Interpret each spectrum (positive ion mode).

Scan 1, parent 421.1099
**top (> 50 %)** 229.0957
**high (15–50 %)** 131.0476 149.0580 [C9H9O2+] 421.1084 [C18H22NaO10+ (precursor)]
**mid (4–15 %)** 103.0531 [C8H7+] 143.0483 [C10H7O+] 161.0582 [C10H9O2+] 201.0661 227.0522 230.0985 308.0933 336.0785 377.1169 [C17H22NaO8+ loss of CO2]
**low (≤ 4 %)** 211.0826
Annotation: Ion C18H22NaO10+, likely [M+Na]+ of C18H22O10; structure open. This scan alone may not settle the call. Confidence 0.83. Elutes at 4.3 min.

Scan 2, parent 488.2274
**top (> 50 %)** 131.0490 149.0597 [C9H9O2+] 248.0898 268.1164 [C14H14N5O+]
**high (15–50 %)** 123.0412 147.0421 [C9H7O2+] 167.0682 [C9H11O3+] 173.0578 [C11H9O2+] 201.0902 [C13H13O2+] 264.0843 [C14H10N5O+] 293.1115 [C19H17O3+] 295.0955 339.1227 [C21H15N4O+] 340.1240
Annotation: Tentatively NC(Cc1c[nH]c2ccccc12)C(=O)N1CCCC1C(=O)NC(Cc1c[nH]c2ccccc12)C(=O)O or a related isomer (C27H29N5O4, [M+H]+). This scan alone may not settle the call. Confidence 0.52. Elutes at 4.2 min.
Chance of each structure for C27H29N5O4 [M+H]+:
0.52 NC(Cc1c[nH]c2ccccc12)C(=O)N1CCCC1C(=O)NC(Cc1c[nH]c2ccccc12)C(=O)O
0.48 not listed

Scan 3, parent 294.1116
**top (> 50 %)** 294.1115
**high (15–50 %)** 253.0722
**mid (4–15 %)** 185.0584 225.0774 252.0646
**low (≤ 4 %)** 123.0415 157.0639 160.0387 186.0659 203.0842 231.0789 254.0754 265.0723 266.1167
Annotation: Neutral losses: CO to 266.1167, C3H6 to 252.0646. Ranked ion formulas (unconfirmed): C18H16NO3+ (score 0.90, explains 97%). The first would be C18H15NO3 as [M+H]+. Under C18H16NO3+: main product ions: 266.1167 C17H16NO2+, 252.0646 C15H10NO3+, 231.0789 C17H11O+, 203.0842 C16H11+, 185.0584 C12H9O2+, 160.0387 C9H6NO2+, 157.0639 C11H9O+. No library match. Elutes at 4.1 min.

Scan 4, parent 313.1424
**top (> 50 %)** 203.0677 [C12H11O3+] 255.0875 257.0798 [C15H13O4+ loss of C4H8] 272.1026
**high (15–50 %)** 161.0580 [C10H9O2+] 225.0548 [C14H9O3+ loss of C5H12O] 226.0616 226.0844 227.0909 243.0630 [C14H11O4+ loss of C5H10] 256.0905 271.0972 285.1109 [C17H17O4+ loss of C2H4] 313.1412 [C19H21O4+ (precursor)]
Annotation: Tentative composition C19H21O4+. This scan alone may not settle the call. Confidence 0.80. Elutes at 5.5 min.

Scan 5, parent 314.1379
**top (> 50 %)** 150.0665 175.0736 [C11H11O2+]
**high (15–50 %)** 123.0419 129.0689 [C10H9+] 157.0654 160.0513 161.0592 [C10H9O2+] 240.0656 [C14H10NO3+ loss of C4H10O] 241.0721 242.0821 258.0746 [C14H12NO4+ loss of C4H8] 312.1209
**mid (4–15 %)** 147.0413 [C9H7O2+] 173.0599
Annotation: Tentative composition C18H20NO4+. Confidence 0.83. Elutes at 4.3 min.

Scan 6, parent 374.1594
**top (> 50 %)** 131.0480 149.0583 [C9H9O2+]
**high (15–50 %)** 103.0531 [C8H7+]
**mid (4–15 %)** 123.0422 132.0511 148.0733 150.0604 300.1208 [C17H18NO4+ loss of C3H6O2]
**low (≤ 4 %)** 207.0772 221.0585 263.0678 286.0794 293.0826 294.0809
Annotation: Tentative composition C20H24NO6+. Confidence 0.73. Elutes at 5.1 min.

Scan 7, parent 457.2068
**top (> 50 %)** 151.1108 [C10H15O+] 209.1516 [C13H21O2+]
**high (15–50 %)** 121.0980 [C9H13+] 123.0413 127.0374 [C6H7O3+] 131.0477 137.0954 [C9H13O+] 149.0574 [C9H9O2+] 152.1149 159.0279 [C6H7O5+] 165.1279 180.1031 191.1412 [C13H19O+] 208.0950
Annotation: Ion C22H33O10+, likely [M+H]+ of C22H32O10; structure open. This scan alone may not settle the call. Confidence 0.80. Elutes at 4.3 min.
Chance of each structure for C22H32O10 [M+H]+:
0.14 CC1=CC(=O)CC(C)(C)C1C=CC(C)OC1OC(COC(=O)CC(=O)O)C(O)C(O)C1O (in silico)
0.86 not listed

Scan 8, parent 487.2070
**top (> 50 %)** 131.0481 149.0582 [C9H9O2+] 248.0904
**high (15–50 %)** 130.0477 142.0480 147.0427 [C9H7O2+] 165.0520 249.0926 264.0836 293.1120
**mid (4–15 %)** 103.0531 [C8H7+] 123.0432 159.0749 [C9H12NaO+] 265.1180
Annotation: Tentative composition C21H36NaO11+. This scan alone may not settle the call. Confidence 0.67. Elutes at 4.2 min.
Chance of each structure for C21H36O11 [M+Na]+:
0.21 C=CC(C)(CCC=C(C)CO)OC1OC(COC2OCC(O)C(O)C2O)C(O)C(O)C1O
0.04 C=CC(C)(CCC=C(C)CO)OC1OC(COC2OCC(O)(CO)C2O)C(O)C(O)C1O
0.03 CC(C)=CCC(O)C(C)=CCOC1OC(COC2OCC(O)C(O)C2O)C(O)C(O)C1O
0.72 not listed

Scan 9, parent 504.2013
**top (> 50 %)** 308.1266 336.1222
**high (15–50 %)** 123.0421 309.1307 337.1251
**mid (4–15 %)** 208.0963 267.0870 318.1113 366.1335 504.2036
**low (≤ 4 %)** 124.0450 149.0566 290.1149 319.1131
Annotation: Ranked ion formulas (unconfirmed): C29H30NO7+ (score 0.10, explains 95%). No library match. Elutes at 5.0 min.

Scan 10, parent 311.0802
**top (> 50 %)** 156.0754 [C6H10N3O2+ (*Nc1cc(OC)nc(OC)n1)]
**high (15–50 %)** 103.0535 [C8H7+] 108.0426 [C6H6NO+] 123.0422 131.0475 147.0434 [C9H7O2+] 149.0582 [C9H9O2+] 156.0101 [C6H6NO2S+ (*S(=O)(=O)c1ccc(N)cc1)] 175.0733 205.0151 [C8H5N4OS+] 223.0260 [C8H7N4O2S+ loss of C4H8O2] 271.0820 311.0798 [C12H15N4O4S+ (precursor)]
**mid (4–15 %)** 187.0049 [C7H7O4S+]
Annotation: Likely Sulfadimethoxine, COc1cc(NS(=O)(=O)c2ccc(N)cc2)nc(OC)n1 (C12H14N4O4S, [M+H]+). Class: Benzene and substituted derivatives. Confidence 0.76. Elutes at 4.4 min.
Chance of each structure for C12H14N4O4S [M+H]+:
0.76 Sulfadimethoxine, COc1cc(NS(=O)(=O)c2ccc(N)cc2)nc(OC)n1
0.13 sulphamoprine, COc1cc(OC)nc(NS(=O)(=O)c2ccc(N)cc2)n1
0.07 Sulfadoxine, COc1ncnc(NS(=O)(=O)c2ccc(N)cc2)c1OC
0.04 not listed

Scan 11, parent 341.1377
**top (> 50 %)** 123.0427 137.0576 [C8H9O2+] 249.0898 [C17H13O2+ loss of C3H8O3] 277.0847 [C18H13O3+ loss of C2H8O2]
**high (15–50 %)** 131.0471 135.0421 [C8H7O2+] 147.0421 [C9H7O2+] 149.0564 [C9H9O2+] 173.0583 [C11H9O2+] 203.0842 [C16H11+] 231.0806 [C17H11O+] 255.0643 [C15H11O4+ loss of C5H10O] 293.0804 [C18H13O4+ loss of C2H8O] 295.0957 [C18H15O4+ loss of C2H6O]
Annotation: Tentative composition C20H21O5+. Confidence 0.78. Elutes at 4.1 min.

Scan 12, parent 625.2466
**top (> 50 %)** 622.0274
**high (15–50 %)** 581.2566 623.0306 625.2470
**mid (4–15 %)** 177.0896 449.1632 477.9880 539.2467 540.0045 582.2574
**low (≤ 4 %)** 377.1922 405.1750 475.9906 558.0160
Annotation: Ion formula C36H37N2O8+; adduct and structure open. This scan alone may not settle the call. Some main peaks are unassigned, so the spectrum may be mixed. Elutes at 5.4 min.

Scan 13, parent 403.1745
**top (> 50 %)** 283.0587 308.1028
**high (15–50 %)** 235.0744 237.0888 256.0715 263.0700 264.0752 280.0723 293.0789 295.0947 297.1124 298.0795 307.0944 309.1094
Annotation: Ranked ion formulas (unconfirmed): C23H23N4O3+ (score 0.17, explains 96%). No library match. Elutes at 4.8 min.

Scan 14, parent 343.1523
**top (> 50 %)** 123.0428
**high (15–50 %)** 145.0636 [C10H9O+] 149.0576 [C9H9O2+]
**mid (4–15 %)** 131.0456 135.0435 [C8H7O2+] 161.0571 [C10H9O2+] 163.0751 [C10H11O2+] 169.0641 [C12H9O+] 187.0748 [C12H11O2+] 189.0894 [C12H13O2+] 249.0920 255.0644 [C15H11O4+ loss of C5H12O] 268.0717 297.1108 [C18H17O4+ loss of C2H6O]
Annotation: Ion C20H23O5+, likely [M+H]+ of C20H22O5; structure open. Confidence 0.85. Elutes at 5.4 min.

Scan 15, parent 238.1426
**top (> 50 %)** 178.1216 [C11H16NO+ loss of C2H4O2]
**high (15–50 %)** 136.1106 [C9H14N+] 148.0741 [C9H10NO+ loss of C4H10O2]
**mid (4–15 %)** 109.0629 [C7H9O+] 109.1002 [C8H13+] 119.0856 [C9H11+] 121.0882 137.0927 [C9H13O+] 149.0796 150.1266 [C10H16N+ loss of C3H4O3] 166.0838 [C9H12NO2+ loss of C4H8O] 179.1248 238.1423 [C13H20NO3+ (precursor)]
**low (≤ 4 %)** 120.0861
Annotation: Ion C13H20NO3+, likely [M+H]+ of C13H19NO3; structure open. Confidence 0.85. Elutes at 5.4 min.

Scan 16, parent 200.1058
**top (> 50 %)** 109.0509
**high (15–50 %)** 108.0430 [C6H6NO+ loss of C7H8] 200.1058 [C13H14NO+ (precursor)]
**mid (4–15 %)** 106.0646 [C7H8N+ loss of C6H6O] 107.0709 110.0540 185.0816
**low (≤ 4 %)** 80.0487 81.0322 155.0815 165.0676 167.0704 183.0795 198.0911
Annotation: Tentatively 3-(4-methylanilino)phenol, Cc1ccc(Nc2cccc(O)c2)cc1 or a related isomer (C13H13NO, [M+H]+). Class: Benzene and substituted derivatives. Confidence 0.51. Elutes at 5.6 min.

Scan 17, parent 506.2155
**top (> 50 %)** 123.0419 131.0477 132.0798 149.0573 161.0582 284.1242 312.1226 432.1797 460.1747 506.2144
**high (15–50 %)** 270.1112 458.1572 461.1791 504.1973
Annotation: Reads as calcium adduct ion (CaC17H39N4O9Na+). Confidence 0.62. Elutes at 5.8 min.

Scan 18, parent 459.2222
**top (> 50 %)** 109.0998 [C8H13+] 135.1153 [C10H15+] 175.1472 [C13H19+] 193.1579 [C13H21O+] 211.1681 [C13H23O2+]
**high (15–50 %)** 131.0471 133.0989 [C10H13+] 137.0943 [C9H13O+] 149.0582 [C9H9O2+] 151.1113 [C10H15O+] 151.1469 [C11H19+] 212.1722
**mid (4–15 %)** 119.0836 [C9H11+] 123.0796 [C8H11O+]
Annotation: Tentatively CC1=CC(=O)CC(C)(C)C1CCC(C)OC1OC(COC(=O)CC(=O)O)C(O)C(O)C1O or a related isomer (C22H34O10, [M+H]+). Class: Fatty Acyls. Confidence 0.67. Elutes at 4.4 min.
Chance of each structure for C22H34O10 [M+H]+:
0.67 CC1=CC(=O)CC(C)(C)C1CCC(C)OC1OC(COC(=O)CC(=O)O)C(O)C(O)C1O
0.33 not listed

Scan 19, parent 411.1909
**top (> 50 %)** 160.0742 [C10H10NO+] 307.0832 322.1426 336.1219 348.1230 [C21H18NO4+ loss of C2H9NO]
**high (15–50 %)** 123.0424 200.1053 [C13H14NO+] 320.1273 321.1345 [C23H17N2+ loss of H10O5] 330.1113 [C21H16NO3+ loss of C2H11NO2] 337.1245 349.1260 365.1488 [C21H21N2O4+ loss of C2H6O] 394.1645 [C23H24NO5+ loss of NH3]
Annotation: Ion C23H27N2O5+, likely [M+H]+ of C23H26N2O5; structure open. Confidence 0.97. Elutes at 5.2 min.

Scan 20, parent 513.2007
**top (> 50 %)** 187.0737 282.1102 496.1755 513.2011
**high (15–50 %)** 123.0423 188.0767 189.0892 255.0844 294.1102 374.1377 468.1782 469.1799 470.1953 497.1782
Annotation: Tentative composition C26H34NaO9+. This scan alone may not settle the call. Elutes at 5.4 min.

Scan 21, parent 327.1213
**top (> 50 %)** 271.0593 [C15H11O5+ loss of C4H8] 286.0819
**high (15–50 %)** 243.0638 [C14H11O4+ loss of C5H8O] 285.0749 [C16H13O5+ loss of C3H6]
**mid (4–15 %)** 153.0546 [C8H9O3+] 225.0553 253.0487 [C15H9O4+ loss of C4H10O] 255.0635 [C15H11O4+ loss of C4H8O] 258.0510 259.0592 [C14H11O5+ loss of C5H8] 268.0707 269.0782 [C16H13O4+ loss of C3H6O] 272.0617 287.0827
Annotation: Ion C19H19O5+, likely [M+H]+ of C19H18O5; structure open. Confidence 0.90. Elutes at 5.8 min.

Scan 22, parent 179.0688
**top (> 50 %)** 118.0399 133.0635 [C9H9O+ loss of CH2O2]
**high (15–50 %)** 103.0518 [C8H7+ loss of C2H4O3] 119.0468 [C8H7O+ loss of C2H4O2]
**mid (4–15 %)** 90.0443 91.0540 [C7H7+ loss of C3H4O3] 105.0671 [C8H9+ loss of C2H2O3] 123.0425 131.0459 134.0680 147.0432 [C9H7O2+ loss of CH4O] 161.0594 [C10H9O2+ loss of H2O] 163.0366 [C9H7O3+ loss of CH4]
**low (≤ 4 %)** 164.0457
Annotation: Tentatively 4-Methoxycinnamic acid, COc1ccc(C=CC(=O)O)cc1 or a related isomer (C10H10O3, [M+H]+). Confidence 0.58. Elutes at 4.6 min.
Chance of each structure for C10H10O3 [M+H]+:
0.43 4-Methoxycinnamic acid, COc1ccc(C=CC(=O)O)cc1
0.57 not listed

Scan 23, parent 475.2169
**top (> 50 %)** 149.0946 [C10H13O+]
**mid (4–15 %)** 104.1052 123.0419 131.0471 145.0592 147.0414 [C9H7O2+] 149.0589 [C9H9O2+] 150.0974 165.0534 [C9H9O3+] 173.0581 [C11H9O2+] 191.1421 [C13H19O+] 209.1533 [C13H21O2+] 279.0965 311.1151
Annotation: Tentative composition C22H35O11+. This scan alone may not settle the call. Confidence 0.83. Elutes at 4.1 min.

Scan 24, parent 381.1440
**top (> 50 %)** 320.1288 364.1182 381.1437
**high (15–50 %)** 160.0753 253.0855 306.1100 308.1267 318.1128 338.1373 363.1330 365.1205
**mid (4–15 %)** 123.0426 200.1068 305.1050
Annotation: Neutral losses: NH3 to 364.1182, H2O to 363.1330, HNCO to 338.1373, C2H5NO2 to 306.1100. Formula: undetermined. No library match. Elutes at 4.9 min.

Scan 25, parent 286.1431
**top (> 50 %)** 200.1055 [C13H14NO+ loss of C4H6O2]
**high (15–50 %)** 245.1032
**mid (4–15 %)** 186.0907 [C12H12NO+] 201.1079 246.1064
**low (≤ 4 %)** 199.0936 201.0539
Annotation: Tentative composition C17H20NO3+. Confidence 0.87. Elutes at 6.2 min.

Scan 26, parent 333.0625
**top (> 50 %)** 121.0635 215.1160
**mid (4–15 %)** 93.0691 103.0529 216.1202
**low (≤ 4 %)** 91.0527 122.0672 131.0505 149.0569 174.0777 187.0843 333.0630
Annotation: Ion formula C12H14N4NaO4S+; adduct and structure open. Another ion of the same compound would help confirm this. Some main peaks are unassigned, so the spectrum may be mixed. Elutes at 4.4 min.

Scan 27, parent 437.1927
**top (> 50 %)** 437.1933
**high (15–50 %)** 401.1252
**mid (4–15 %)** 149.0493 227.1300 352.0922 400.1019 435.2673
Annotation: Tentative composition C24H30NaO6+. This scan alone may not settle the call. Elutes at 6.3 min.

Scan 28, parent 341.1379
**top (> 50 %)** 123.0430 173.0583 [C11H9O2+]
**high (15–50 %)** 137.0580 [C8H9O2+] 149.0587 [C9H9O2+] 203.0855 [C16H11+] 231.0791 [C17H11O+] 249.0893 [C17H13O2+ loss of C3H8O3] 255.0639 [C15H11O4+ loss of C5H10O] 277.0847 [C18H13O3+ loss of C2H8O2] 295.0941 [C18H15O4+ loss of C2H6O]
**mid (4–15 %)** 131.0478 174.0617 259.0751 [C18H11O2+ loss of C2H10O3] 297.1104 [C18H17O4+ loss of C2H4O]
Annotation: Tentative composition C20H21O5+. Confidence 0.78. Elutes at 4.7 min.

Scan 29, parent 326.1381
**top (> 50 %)** 121.0633 [C8H9O+] 147.0423 [C9H7O2+] 153.0534 [C8H9O3+]
**mid (4–15 %)** 103.0533 [C8H7+] 107.0493 [C7H7O+] 119.0475 [C8H7O+] 123.0431 131.0477 137.0221 [C7H5O3+] 138.0289 148.0471 154.0567 185.0574 [C12H9O2+] 326.1396
Annotation: Tentative composition C19H20NO4+. This scan alone may not settle the call. Confidence 0.78. Elutes at 5.0 min.

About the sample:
Source given for the study: food metagenome
Mass spectrometer: maXis
Method: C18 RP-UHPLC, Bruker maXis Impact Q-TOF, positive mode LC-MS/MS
Extract: ethanol
Material: food and beverage
Study: Global Foodomics dataset 3500
